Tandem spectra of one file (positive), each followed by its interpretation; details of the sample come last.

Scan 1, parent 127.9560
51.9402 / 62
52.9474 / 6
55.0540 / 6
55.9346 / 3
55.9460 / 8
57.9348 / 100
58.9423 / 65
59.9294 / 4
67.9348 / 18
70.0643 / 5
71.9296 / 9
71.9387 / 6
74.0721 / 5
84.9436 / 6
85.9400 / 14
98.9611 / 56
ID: Likely inorganic or metal-containing ion. (p = 0.80).

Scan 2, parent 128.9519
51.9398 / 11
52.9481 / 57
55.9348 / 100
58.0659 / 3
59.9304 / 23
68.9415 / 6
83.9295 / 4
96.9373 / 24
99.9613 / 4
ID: Likely inorganic or metal-containing ion. (p = 0.80).

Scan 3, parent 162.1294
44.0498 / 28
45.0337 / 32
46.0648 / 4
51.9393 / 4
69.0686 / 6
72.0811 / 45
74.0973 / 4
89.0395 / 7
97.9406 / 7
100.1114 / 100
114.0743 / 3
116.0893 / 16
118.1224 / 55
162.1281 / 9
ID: Fragments with one fitting formula: 100.1114 C6H14N+, 89.0395 C7H5+, 44.0498 C2H6N+.

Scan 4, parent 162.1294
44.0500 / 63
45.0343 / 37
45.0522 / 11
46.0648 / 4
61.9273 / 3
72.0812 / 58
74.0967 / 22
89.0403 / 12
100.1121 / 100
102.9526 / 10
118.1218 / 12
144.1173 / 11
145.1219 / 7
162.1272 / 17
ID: Fragments with one fitting formula: 100.1121 C6H14N+, 74.0967 C4H12N+, 44.0500 C2H6N+.

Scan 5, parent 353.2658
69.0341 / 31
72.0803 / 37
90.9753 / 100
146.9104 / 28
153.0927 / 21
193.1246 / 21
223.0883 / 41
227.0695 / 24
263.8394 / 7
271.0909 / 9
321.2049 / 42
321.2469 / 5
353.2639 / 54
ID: Fragments with one fitting formula: 72.0803 C4H10N+, 69.0341 C4H5O+.

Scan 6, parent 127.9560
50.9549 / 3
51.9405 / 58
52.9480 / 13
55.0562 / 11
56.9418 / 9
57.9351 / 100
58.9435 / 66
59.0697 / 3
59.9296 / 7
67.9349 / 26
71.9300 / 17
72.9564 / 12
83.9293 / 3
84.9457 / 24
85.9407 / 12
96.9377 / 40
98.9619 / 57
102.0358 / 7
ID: Likely inorganic or metal-containing ion. (p = 0.80).

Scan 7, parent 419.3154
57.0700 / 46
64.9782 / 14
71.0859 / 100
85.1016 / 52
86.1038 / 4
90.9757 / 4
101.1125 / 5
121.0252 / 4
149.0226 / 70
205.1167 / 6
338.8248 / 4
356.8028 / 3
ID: Tentative formulas, best first: C26H43O4+ (score 0.78, explains 57%). The first would be C26H42O4 as [M+H]+. Assuming C26H43O4+: fragment formulas: 149.0226 C8H5O3+, 85.1016 C6H13+, 71.0859 C5H11+, 57.0700 C4H9+. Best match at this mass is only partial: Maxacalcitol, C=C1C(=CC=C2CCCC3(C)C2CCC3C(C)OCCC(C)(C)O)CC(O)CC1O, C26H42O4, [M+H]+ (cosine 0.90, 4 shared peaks).

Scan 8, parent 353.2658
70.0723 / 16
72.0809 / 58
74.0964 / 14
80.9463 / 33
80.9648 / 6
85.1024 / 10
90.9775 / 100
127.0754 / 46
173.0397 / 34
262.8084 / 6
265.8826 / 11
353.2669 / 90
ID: Fragments with one fitting formula: 74.0964 C4H12N+, 72.0809 C4H10N+.

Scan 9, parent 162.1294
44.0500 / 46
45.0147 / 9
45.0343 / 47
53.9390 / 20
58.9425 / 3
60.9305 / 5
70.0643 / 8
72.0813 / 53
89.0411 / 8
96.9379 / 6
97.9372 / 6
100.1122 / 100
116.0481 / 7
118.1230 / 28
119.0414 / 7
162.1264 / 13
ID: Fragments with one fitting formula: 100.1122 C6H14N+, 44.0500 C2H6N+.

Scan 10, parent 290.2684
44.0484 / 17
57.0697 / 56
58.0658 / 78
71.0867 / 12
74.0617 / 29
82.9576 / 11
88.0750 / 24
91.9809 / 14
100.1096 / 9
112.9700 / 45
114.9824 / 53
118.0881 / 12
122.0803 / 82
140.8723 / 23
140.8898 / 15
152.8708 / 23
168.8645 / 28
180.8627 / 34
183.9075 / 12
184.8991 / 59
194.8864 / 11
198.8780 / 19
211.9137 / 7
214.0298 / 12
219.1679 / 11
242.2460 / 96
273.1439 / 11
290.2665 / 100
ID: Ion C16H36NO3+, likely [M+H]+ of C16H35NO3; structure open.

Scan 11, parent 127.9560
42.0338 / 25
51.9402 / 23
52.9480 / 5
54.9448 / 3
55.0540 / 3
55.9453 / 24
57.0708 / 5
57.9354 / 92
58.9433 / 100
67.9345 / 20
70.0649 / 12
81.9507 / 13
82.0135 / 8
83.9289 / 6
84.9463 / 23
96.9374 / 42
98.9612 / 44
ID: Likely inorganic or metal-containing ion. (p = 0.80).

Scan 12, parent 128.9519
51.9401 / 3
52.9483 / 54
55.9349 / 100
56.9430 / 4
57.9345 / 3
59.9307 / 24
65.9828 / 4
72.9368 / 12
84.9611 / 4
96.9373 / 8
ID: Likely inorganic or metal-containing ion. (p = 0.80).

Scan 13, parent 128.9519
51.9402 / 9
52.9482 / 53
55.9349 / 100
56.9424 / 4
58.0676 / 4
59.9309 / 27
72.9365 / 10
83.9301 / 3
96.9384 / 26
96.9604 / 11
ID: Likely inorganic or metal-containing ion. (p = 0.80).

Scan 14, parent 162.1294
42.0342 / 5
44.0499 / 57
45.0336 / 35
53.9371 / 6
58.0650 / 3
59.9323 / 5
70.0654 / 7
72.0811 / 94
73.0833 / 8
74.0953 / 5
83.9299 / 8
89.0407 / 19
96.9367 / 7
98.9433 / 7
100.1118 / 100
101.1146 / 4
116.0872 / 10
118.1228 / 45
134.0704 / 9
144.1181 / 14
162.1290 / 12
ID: Precursor loses H2O to 144.1181, C2H6O to 116.0872. Fragments with one fitting formula: 100.1118 C6H14N+, 70.0654 C4H8N+, 44.0499 C2H6N+, 42.0342 C2H4N+.

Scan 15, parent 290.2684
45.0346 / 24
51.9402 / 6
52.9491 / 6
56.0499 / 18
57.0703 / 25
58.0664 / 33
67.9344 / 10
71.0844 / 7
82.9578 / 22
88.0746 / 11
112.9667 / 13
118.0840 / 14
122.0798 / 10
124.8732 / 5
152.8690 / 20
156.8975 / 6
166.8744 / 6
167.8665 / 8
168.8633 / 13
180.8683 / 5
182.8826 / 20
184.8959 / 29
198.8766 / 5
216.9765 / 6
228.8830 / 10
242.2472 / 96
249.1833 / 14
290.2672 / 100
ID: Ion C16H36NO3+, likely [M+H]+ of C16H35NO3; structure open.

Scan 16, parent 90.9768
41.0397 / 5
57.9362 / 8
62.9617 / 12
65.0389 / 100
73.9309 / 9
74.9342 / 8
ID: No confident match or formula.

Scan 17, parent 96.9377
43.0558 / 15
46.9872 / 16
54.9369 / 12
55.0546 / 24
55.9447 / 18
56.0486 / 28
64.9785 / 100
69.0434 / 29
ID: No confident match or formula.

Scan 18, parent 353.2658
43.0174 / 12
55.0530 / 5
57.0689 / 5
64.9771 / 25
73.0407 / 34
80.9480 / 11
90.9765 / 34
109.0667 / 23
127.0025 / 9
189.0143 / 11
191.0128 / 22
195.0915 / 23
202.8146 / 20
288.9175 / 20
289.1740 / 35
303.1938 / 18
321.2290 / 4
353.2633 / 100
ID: Fragments with one fitting formula: 127.0025 C5H3O4+, 73.0407 C2H5N2O+, 57.0689 C4H9+, 55.0530 C4H7+, 43.0174 C2H3O+.

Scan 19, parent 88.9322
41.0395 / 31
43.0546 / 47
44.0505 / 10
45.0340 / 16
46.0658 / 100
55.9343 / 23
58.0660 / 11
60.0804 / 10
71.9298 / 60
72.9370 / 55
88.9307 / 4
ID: Likely iron adduct ion: FeHO2+. (p = 0.97).

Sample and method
Source: Homo sapiens
Instrument: 6545 Q-TOF LC/MS
Data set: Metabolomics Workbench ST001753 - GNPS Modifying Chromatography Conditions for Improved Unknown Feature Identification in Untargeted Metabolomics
